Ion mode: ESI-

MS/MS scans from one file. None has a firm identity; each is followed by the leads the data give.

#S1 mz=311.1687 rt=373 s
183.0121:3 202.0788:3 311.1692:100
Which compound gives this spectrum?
Likely formula C17H28O3S ([M-H]-, ion C17H27O3S-).

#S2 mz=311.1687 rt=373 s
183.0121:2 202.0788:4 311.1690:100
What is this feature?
Likely formula C17H28O3S ([M-H]-, ion C17H27O3S-).

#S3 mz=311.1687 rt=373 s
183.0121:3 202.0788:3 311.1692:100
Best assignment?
Likely formula C17H28O3S ([M-H]-, ion C17H27O3S-).

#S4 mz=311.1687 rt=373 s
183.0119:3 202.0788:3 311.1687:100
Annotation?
Likely formula C17H28O3S ([M-H]-, ion C17H27O3S-).

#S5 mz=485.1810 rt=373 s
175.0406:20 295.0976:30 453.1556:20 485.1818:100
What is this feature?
The ion is C26H29O9-. A better scan would help confirm this. Confidence 0.95.
Assigned peaks: 485.1818 precursor | 453.1556 C25H25O8- | 295.0976 C18H15O4- | 175.0406 C10H7O3-

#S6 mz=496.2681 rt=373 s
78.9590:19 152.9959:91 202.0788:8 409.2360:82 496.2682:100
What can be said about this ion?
Likely the lipid LPS 16:0 (C22H44NO9P, [M-H]-). Confidence 0.87.
Assigned peaks: 496.2682 precursor | 409.2360 C19H38O7P- | 152.9959 C3H6O5P- | 78.9590 O3P-

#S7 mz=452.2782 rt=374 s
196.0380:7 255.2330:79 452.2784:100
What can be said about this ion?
Tentatively the lipid LPE 16:0 (C21H44NO7P, [M-H]-). Confidence 0.57.
Assigned peaks: 452.2784 precursor | 255.2330 C16H31O2- | 196.0380 C5H11NO5P-

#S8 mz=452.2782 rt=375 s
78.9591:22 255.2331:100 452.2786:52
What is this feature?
Tentatively the lipid LPE 16:0 (C21H44NO7P, [M-H]-). Confidence 0.60.
Assigned peaks: 452.2786 precursor | 255.2331 C16H31O2- | 78.9591 O3P-

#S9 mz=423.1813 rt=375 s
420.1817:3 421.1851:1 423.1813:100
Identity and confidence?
The ion is C25H27O6-. A better scan would help confirm this.

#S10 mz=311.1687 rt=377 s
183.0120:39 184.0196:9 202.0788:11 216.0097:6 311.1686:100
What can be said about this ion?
Likely formula C17H28O3S ([M-H]-, ion C17H27O3S-). Confidence 0.85.
Candidates for C17H28O3S [M-H]-, with the chance of each: 4-undecylbenzenesulfonic acid, CCCCCCCCCCCc1ccc(S(=O)(=O)O)cc1 0.28 | 4-undecan-3-ylbenzenesulfonic acid, CCCCCCCCC(CC)c1ccc(S(=O)(=O)O)cc1 0.07 | other 0.65
Assigned peaks: 311.1686 precursor | 184.0196 C8H8O3S-• | 183.0120 C8H7O3S-

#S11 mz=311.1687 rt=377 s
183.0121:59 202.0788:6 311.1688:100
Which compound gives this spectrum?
Likely formula C17H28O3S ([M-H]-, ion C17H27O3S-). A better scan would help confirm this. Confidence 0.93.
Candidates for C17H28O3S [M-H]-, with the chance of each: 4-undecan-2-ylbenzenesulfonic acid, CCCCCCCCCC(C)c1ccc(S(=O)(=O)O)cc1 0.17 | other 0.83
Assigned peaks: 311.1688 precursor | 183.0121 C8H7O3S-

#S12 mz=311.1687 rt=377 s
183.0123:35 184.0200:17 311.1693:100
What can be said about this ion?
Likely formula C17H28O3S ([M-H]-, ion C17H27O3S-). Confidence 1.00.
Candidates for C17H28O3S [M-H]-, with the chance of each: 4-undecan-2-ylbenzenesulfonic acid, CCCCCCCCCC(C)c1ccc(S(=O)(=O)O)cc1 0.19 | other 0.81
Assigned peaks: 311.1693 precursor | 184.0200 C8H8O3S-• | 183.0123 C8H7O3S-

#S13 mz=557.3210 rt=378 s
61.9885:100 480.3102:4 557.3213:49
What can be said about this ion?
The ion is C26H52ClNO7P-. Likely class: Glycerophospholipids. What was isolated is the M+1 isotope of that ion. Confidence 0.94.

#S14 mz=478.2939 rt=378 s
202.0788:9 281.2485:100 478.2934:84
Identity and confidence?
Tentatively the lipid LPE 18:1 (C23H46NO7P, [M-H]-). A better scan would help confirm this. Confidence 0.52.
Assigned peaks: 478.2934 precursor | 281.2485 C18H33O2-

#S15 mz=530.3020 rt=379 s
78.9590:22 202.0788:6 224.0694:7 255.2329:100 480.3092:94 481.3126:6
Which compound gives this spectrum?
Likely the lipid LPC 16:0 (C24H50NO7P, [M+Cl]-). Confidence 0.85.
Assigned peaks: 255.2329 C16H31O2-

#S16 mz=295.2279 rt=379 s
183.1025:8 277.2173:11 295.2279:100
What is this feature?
Tentatively the lipid FA 18:2;O (C18H32O3, [M-H]-). A better scan would help confirm this. Confidence 0.63.
Assigned peaks: 295.2279 precursor | 277.2173 C18H29O2- | 183.1025 C10H15O3-

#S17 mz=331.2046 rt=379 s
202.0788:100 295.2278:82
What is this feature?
The ion is C18H32ClO3-. This ion alone may not settle the call. Much of the strong signal is not assigned to this ion.

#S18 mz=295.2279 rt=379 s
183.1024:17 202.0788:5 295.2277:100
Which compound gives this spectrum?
Likely formula C18H32O3 ([M-H]-, ion C18H31O3-). Confidence 0.99.
Assigned peaks: 295.2277 precursor | 183.1024 C10H15O3-

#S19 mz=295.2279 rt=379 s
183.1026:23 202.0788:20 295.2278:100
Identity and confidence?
Likely formula C18H32O3 ([M-H]-, ion C18H31O3-). Confidence 0.99.
Assigned peaks: 295.2278 precursor | 183.1026 C10H15O3-

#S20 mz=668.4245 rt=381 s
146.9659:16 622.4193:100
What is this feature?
The ion is C33H58N5O9-. Likely class: Peptidomimetics. A better scan would help confirm this. Confidence 0.98.
Assigned peaks: 622.4193 C32H56N5O7-

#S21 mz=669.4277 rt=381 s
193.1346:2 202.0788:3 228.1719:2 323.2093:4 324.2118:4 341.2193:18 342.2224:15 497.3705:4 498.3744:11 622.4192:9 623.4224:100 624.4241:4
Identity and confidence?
The ion is C33H58N5O9-. What was isolated is the M+1 isotope of that ion.

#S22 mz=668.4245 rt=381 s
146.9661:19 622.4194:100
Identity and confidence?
The ion is C33H58N5O9-. A better scan would help confirm this. Confidence 0.98.
Assigned peaks: 622.4194 C32H56N5O7-
